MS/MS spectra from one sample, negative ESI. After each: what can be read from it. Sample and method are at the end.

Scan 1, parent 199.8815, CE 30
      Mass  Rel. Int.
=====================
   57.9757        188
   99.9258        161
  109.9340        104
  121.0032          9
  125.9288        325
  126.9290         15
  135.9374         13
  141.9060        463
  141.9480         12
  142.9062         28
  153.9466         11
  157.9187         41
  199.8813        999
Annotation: Likely inorganic or metal-containing ion. (p = 0.80). Observed at 1.2 min.

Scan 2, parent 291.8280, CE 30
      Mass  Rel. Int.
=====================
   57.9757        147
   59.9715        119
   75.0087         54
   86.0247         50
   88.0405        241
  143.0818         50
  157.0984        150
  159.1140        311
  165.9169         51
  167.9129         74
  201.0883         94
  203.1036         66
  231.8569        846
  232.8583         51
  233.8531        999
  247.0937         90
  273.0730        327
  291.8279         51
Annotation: Unassigned. The spectrum may be mixed. Observed at 1.1 min.

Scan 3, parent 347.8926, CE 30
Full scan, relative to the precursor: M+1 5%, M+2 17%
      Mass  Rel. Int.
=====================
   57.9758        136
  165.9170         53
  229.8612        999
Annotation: Likely inorganic or metal-containing ion. (p = 0.80). Observed at 1.2 min.

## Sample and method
Mass spectrometer: Thermo Scientific Q Exactive Plus
MassIVE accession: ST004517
